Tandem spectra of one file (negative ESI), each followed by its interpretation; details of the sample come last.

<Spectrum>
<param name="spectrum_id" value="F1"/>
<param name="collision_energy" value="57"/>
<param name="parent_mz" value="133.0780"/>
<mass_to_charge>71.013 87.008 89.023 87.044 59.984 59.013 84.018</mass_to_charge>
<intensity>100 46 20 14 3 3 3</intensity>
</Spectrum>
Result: No formula scored well. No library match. The spectrum may be mixed. RT = 1.5 min

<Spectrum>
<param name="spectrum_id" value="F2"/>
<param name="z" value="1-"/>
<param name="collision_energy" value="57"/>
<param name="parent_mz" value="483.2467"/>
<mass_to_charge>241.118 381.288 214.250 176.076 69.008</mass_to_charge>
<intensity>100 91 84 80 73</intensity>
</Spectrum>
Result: Tentative composition C22H35N4O8-. This scan alone may not settle the call. RT = 1.5 min

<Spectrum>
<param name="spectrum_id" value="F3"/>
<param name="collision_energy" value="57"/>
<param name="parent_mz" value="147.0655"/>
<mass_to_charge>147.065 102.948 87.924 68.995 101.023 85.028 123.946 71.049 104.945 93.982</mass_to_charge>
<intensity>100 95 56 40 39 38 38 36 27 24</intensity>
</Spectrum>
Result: Tentative composition C6H11O4-. Much of the strong signal is not assigned to this ion. The spectrum may be mixed. RT = 1.5 min

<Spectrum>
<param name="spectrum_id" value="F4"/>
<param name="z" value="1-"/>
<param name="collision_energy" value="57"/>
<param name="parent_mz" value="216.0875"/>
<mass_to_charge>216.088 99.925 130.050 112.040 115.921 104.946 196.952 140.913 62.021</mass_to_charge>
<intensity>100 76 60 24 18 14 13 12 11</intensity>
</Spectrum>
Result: Ion formula C9H14NO5-; adduct and structure open. This scan alone may not settle the call. RT = 1.5 min

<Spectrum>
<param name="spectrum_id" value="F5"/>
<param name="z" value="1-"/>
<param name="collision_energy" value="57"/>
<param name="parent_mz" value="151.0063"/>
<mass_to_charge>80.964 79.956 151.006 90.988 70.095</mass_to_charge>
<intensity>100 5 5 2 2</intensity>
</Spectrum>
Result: C4H7O4S-; most likely C4H8O4S as [M-H]-. No structure assigned. Estimated probability 0.79. RT = 1.5 min.
Assigned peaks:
  m/z 80.964 HO3S- (loss of C4H6O)
  m/z 151.006 precursor
Chance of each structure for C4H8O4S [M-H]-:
  3-oxobutane-1-sulfonic acid, CC(=O)CCS(=O)(=O)O (0.11)
  C=C(CO)CS(=O)(=O)O (in silico) (0.07)
  1-hydroxybut-2-ene-2-sulfonic acid, CC=C(CO)S(=O)(=O)O (in silico) (0.03)
  none of these (0.79)

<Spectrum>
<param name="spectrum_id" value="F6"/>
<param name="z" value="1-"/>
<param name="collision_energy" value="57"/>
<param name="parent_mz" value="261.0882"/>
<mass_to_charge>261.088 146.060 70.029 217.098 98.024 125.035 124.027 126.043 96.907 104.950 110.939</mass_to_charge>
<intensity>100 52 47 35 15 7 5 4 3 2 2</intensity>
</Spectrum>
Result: [M-H]- of C13H14N2O4; a weak lead is O=C(O)CC1NC(=O)C(Cc2ccccc2)NC1=O or something close to it. Class: Carboxylic acids and derivatives. Estimated probability 0.67. RT = 1.4 min.
Assigned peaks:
  m/z 70.029 C3H4NO-
  m/z 98.024 C4H4NO2-
  m/z 125.035 C5H5N2O2-
  m/z 146.060 C9H8NO-
  m/z 217.098 C12H13N2O2- (loss of CO2)
  m/z 261.088 precursor
Chance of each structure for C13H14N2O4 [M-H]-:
  O=C(O)CC1NC(=O)C(Cc2ccccc2)NC1=O (0.67)
  6-amino-3-benzyl-1,4-oxazocane-2,5,8-trione, NC1CC(=O)OC(=O)C(Cc2ccccc2)NC1=O (0.05)
  none of these (0.28)

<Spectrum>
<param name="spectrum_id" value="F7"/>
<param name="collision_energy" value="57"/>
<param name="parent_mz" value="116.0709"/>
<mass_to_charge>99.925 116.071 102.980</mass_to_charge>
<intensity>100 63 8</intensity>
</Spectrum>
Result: Ion formula C5H10NO2-; adduct and structure open. This scan alone may not settle the call. The spectrum may be mixed. RT = 1.5 min

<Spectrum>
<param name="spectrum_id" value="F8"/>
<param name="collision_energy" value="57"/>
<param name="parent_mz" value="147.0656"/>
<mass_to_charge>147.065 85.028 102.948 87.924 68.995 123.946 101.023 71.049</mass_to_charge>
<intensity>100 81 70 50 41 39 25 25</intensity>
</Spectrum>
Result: Tentative composition C6H11O4-. RT = 1.5 min

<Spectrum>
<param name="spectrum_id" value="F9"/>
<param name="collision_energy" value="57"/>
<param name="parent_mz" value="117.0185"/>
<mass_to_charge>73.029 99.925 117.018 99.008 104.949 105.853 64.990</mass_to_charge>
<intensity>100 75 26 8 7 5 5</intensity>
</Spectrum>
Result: [M-H]- of C4H6O4, probably Succinic acid, O=C(O)CCC(=O)O. Estimated probability 0.75. RT = 1.5 min.
Assigned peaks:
  m/z 73.029 C3H5O2- (loss of CO2)
  m/z 99.008 C4H3O3- (loss of H2O)
  m/z 117.018 precursor
Chance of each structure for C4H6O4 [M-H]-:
  Succinic acid, O=C(O)CCC(=O)O (0.75)
  none of these (0.25)

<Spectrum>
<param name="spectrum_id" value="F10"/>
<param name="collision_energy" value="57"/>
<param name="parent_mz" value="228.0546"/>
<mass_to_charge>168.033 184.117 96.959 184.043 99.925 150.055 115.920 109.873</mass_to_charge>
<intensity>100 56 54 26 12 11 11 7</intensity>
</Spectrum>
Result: C6H14NO6S-; most likely C4H11NO4S as [M+CH3COO]-. No structure assigned. Class: Organic sulfuric acids and derivatives. Estimated probability 0.71. The spectrum may be mixed. RT = 1.5 min.
Assigned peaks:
  m/z 96.959 HO4S-
  m/z 168.033 C4H10NO4S- (loss of C2H4O2)
Chance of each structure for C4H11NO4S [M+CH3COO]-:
  [2-(dimethylamino)ethoxy]sulfonic acid, CN(C)CCOS(=O)(=O)O (0.09)
  (2-amino-2-methylpropyl) hydrogen sulfate, CC(C)(N)COS(=O)(=O)O (0.04)
  2-(ethylamino)ethyl hydrogen sulfate, CCNCCOS(=O)(=O)O (0.03)
  none of these (0.84)

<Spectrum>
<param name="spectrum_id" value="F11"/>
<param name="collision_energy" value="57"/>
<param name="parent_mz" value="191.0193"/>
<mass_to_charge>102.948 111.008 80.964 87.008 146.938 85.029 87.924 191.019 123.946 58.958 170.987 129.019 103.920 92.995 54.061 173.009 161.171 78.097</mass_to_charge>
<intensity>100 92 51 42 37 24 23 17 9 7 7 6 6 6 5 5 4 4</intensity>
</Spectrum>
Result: [M-H]- of C6H8O7, probably Citric acid, O=C(O)CC(O)(CC(=O)O)C(=O)O. Much of the strong signal is not assigned to this ion. The spectrum may be mixed. RT = 1.6 min

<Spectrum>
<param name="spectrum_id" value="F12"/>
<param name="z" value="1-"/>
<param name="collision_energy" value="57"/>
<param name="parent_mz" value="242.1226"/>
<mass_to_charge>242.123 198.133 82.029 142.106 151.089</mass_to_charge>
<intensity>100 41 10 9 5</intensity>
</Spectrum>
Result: Ion formula C11H17N2O4-; adduct and structure open. The selected precursor is its M+1 isotope peak. RT = 1.5 min

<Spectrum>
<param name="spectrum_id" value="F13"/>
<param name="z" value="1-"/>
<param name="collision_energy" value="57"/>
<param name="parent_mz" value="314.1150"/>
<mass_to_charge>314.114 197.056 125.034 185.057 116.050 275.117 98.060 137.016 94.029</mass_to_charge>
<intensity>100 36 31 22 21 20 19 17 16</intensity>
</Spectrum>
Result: Tentative composition C16H16N3O4-. This scan alone may not settle the call. Estimated probability 0.69. RT = 1.5 min.
Assigned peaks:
  m/z 94.029 C5H4NO-
  m/z 98.060 C5H8NO-
  m/z 116.050 C8H6N-
  m/z 125.034 C5H5N2O2-
  m/z 185.057 C7H9N2O4-
  m/z 197.056 C8H9N2O4-
  m/z 314.114 precursor
Chance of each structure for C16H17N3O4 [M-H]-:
  Maremycin D2, C=C1NC(=O)C(C(C)C2(O)C(=O)N(C)c3ccccc32)NC1=O (0.17)
  PyroGlu-Trp, O=C1CCC(C(=O)NC(Cc2c[nH]c3ccccc23)C(=O)O)N1 (0.04)
  none of these (0.79)

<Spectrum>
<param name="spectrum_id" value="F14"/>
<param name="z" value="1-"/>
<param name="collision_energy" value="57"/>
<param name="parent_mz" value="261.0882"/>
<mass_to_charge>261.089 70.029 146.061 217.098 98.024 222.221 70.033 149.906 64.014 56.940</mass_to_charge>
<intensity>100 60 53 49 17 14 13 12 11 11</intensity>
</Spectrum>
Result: [M-H]- of C13H14N2O4; a weak lead is O=C(O)CC1NC(=O)C(Cc2ccccc2)NC1=O or something close to it. Class: Carboxylic acids and derivatives. Estimated probability 0.63. RT = 1.5 min.
Assigned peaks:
  m/z 70.029 C3H4NO-
  m/z 98.024 C4H4NO2-
  m/z 146.061 C9H8NO-
  m/z 217.098 C12H13N2O2- (loss of CO2)
  m/z 261.089 precursor
Chance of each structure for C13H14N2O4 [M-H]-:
  O=C(O)CC1NC(=O)C(Cc2ccccc2)NC1=O (0.63)
  6-amino-3-benzyl-1,4-oxazocane-2,5,8-trione, NC1CC(=O)OC(=O)C(Cc2ccccc2)NC1=O (0.05)
  none of these (0.32)

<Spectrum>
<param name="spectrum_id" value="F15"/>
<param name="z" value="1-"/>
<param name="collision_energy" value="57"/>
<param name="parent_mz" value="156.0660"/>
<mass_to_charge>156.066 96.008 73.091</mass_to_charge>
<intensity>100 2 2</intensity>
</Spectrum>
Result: C7H10NO3-; most likely C7H11NO3 as [M-H]-. No structure assigned. Estimated probability 0.81. RT = 1.5 min.
Assigned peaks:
  m/z 96.008 C4H2NO2- (loss of C3H8O)
  m/z 156.066 precursor

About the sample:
Instrument: Thermo Q Exactive HF hybrid Orbitrap
Material: bacterial growth medium
Dose: 20 µM
Medium: Brain Heart Infusion
Run type: medium control
Treatment: Dexchlorpheniraminemaleate
Sample: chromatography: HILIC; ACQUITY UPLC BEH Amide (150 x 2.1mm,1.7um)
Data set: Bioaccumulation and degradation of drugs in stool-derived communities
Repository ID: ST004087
